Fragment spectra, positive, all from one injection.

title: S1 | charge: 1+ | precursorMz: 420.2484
(84.081, 5%) [C5H10N+]
(95.086, 5%) [C7H11+]
(126.091, 7%) [C7H12NO+]
(128.071, 21%) [C6H10NO2+]
(168.102, 24%) [C9H14NO2+]
(174.128, 27%) [C12H16N+]
(216.138, 10%) [C14H18NO+]
(234.149, 100%) [C14H20NO2+]
(235.151, 7%)
(258.114, 6%)
(293.187, 10%) [C16H25N2O3+]
(295.164, 6%)
(359.232, 12%) [C21H31N2O3+ (CH3NO2 lost)]
(420.249, 13%) [C22H34N3O5+ precursor]
Call: Best ion formula, uncertain: C22H34N3O5+. Confidence 0.76. Observed at 3.6 min.

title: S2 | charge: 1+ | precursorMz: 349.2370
(81.070, 18%) [C6H9+]
(93.070, 19%) [C7H9+]
(95.086, 24%) [C7H11+]
(105.070, 24%) [C8H9+]
(107.086, 25%) [C8H11+]
(131.086, 20%) [C10H11+]
(133.101, 18%) [C10H13+]
(135.117, 19%) [C10H15+]
(145.101, 22%) [C11H13+]
(147.117, 27%) [C11H15+]
(295.205, 34%) [C21H27O+ (3 H2O lost)]
(313.216, 40%) [C21H29O2+ (2 H2O lost)]
(331.226, 42%) [C21H31O3+ (H2O lost)]
(349.237, 100%) [C21H33O4+ precursor]
Call: Tentatively Alfadolone, CC12CC(=O)C3C(CCC4CC(O)CCC43C)C1CCC2C(=O)CO or a related isomer (C21H32O4, [M+H]+). Confidence 0.69. Observed at 3.6 min.
Possible structures for C21H32O4 [M+H]+ (probability): Alfadolone, CC12CC(=O)C3C(CCC4CC(O)CCC43C)C1CCC2C(=O)CO: 0.30; CC(=O)C1(O)CCC2C3CCC4CC(O)CCC4(C)C3C(=O)CC21C: 0.20; CC(=O)C1CCC2C3CCC4CC(O)C(O)CC4(C)C3C(=O)CC12C: 0.07; not listed: 0.43

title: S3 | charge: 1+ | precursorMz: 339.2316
(81.070, 10%) [C6H9+]
(95.086, 10%) [C7H11+]
(107.086, 10%) [C8H11+]
(119.085, 12%) [C9H11+]
(126.092, 10%)
(157.101, 12%) [C12H13+]
(169.102, 12%) [C13H13+]
(195.117, 11%) [C15H15+]
(231.138, 11%) [C15H19O2+]
(239.143, 13%) [C17H19O+]
(257.153, 28%)
(303.211, 10%) [C23H27+ (2 H2O lost)]
(321.222, 15%) [C23H29O+ (H2O lost)]
(339.231, 100%) [C23H31O2+ precursor]
Call: Ion formula C23H31O2+; adduct and structure open. Confidence 0.95. Observed at 3.6 min.
Possible structures for C23H34O4 [M+H-2H2O]+ (probability): CC(CC(=O)O)C1CCC2C3C(=O)CC4CC(=O)CCC4(C)C3CCC12C: 0.24; Calcitroate, C=C1C(=CC=C2CCCC3(C)C2CCC3C(C)CC(=O)O)CC(O)CC1O: 0.07; CC12CCCCC1CC(=O)C1C2CC(=O)C2(C)C(CCCC(=O)O)CCC12: 0.07; CC12CCC(O)CC1CCC1C2CC(O)C2(C)C(C3=CC(=O)OC3)CCC12: 0.06; CC12CCC3C(C(=O)CC4CC(=O)CCC43C)C1CCC2CCCC(=O)O: 0.04; not listed: 0.52

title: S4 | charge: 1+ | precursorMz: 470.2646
(55.055, 8%) [C4H7+]
(83.086, 13%) [C6H11+]
(126.091, 13%) [C7H12NO+]
(152.071, 5%) [C8H10NO2+]
(166.086, 24%) [C9H12NO2+]
(178.086, 6%) [C10H12NO2+]
(180.102, 10%) [C10H14NO2+]
(285.159, 7%) [C17H21N2O2+]
(301.155, 5%) [C17H21N2O3+]
(344.174, 5%)
(345.181, 100%) [C19H25N2O4+]
(346.184, 11%)
(470.265, 73%) [C26H36N3O5+ precursor]
Call: Best ion formula, uncertain: C26H36N3O5+. Possibly formed in the source. Confidence 0.87. Observed at 3.6 min.

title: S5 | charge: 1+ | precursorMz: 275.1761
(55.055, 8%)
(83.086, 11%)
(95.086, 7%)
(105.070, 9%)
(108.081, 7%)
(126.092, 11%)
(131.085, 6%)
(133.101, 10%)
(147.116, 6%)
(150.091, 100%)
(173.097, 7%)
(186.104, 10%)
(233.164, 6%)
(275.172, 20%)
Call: Best ion formula, uncertain: C19H24Na+. This ion alone may not settle the call. Some main peaks are unassigned, so the spectrum may be mixed. Observed at 3.7 min.

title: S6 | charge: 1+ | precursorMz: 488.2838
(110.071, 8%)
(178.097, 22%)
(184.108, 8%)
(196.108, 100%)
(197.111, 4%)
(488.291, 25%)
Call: Fragments with one fitting formula: 110.071 C5H8N3+. Formula candidates: C23H39N5NaO5+, score 0.08. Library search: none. Observed at 3.7 min.

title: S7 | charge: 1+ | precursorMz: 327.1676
(148.074, 27%) [C7H11NNaO+]
(202.084, 100%) [C10H13NNaO2+]
(327.166, 13%) [C17H24N2NaO3+ precursor]
Call: Best ion formula, uncertain: C17H24N2NaO3+. Confidence 0.69. Observed at 3.7 min.

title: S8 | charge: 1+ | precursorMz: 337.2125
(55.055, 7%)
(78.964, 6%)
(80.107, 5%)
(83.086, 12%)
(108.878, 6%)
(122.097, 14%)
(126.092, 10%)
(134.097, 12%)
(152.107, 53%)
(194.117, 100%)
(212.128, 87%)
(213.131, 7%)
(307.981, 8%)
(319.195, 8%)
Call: Best ion formula, uncertain: C21H30NaO2+. This ion alone may not settle the call. Some main peaks are unassigned, so the spectrum may be mixed. Observed at 3.7 min.

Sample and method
Organism or sample type: Rattus norvegicus
Acquired on: Q Exactive
Study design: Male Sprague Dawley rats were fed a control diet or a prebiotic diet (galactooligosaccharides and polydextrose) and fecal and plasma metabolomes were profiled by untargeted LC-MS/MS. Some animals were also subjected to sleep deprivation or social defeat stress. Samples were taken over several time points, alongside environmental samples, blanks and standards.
Sample: extract: methanol-water methanol-water (1:1); method: C18 reverse phase, positive mode, Q Exactive; strain: Sprague Dawley; latitude and longitude as deposited: 42.06 N, 87.67 W; time: time point 3; treatment: prebiotic diet (GOS and polydextrose); material: feces; sleep: ad libitum
Data set: ONR Primary - Stool and Plasma
Keywords: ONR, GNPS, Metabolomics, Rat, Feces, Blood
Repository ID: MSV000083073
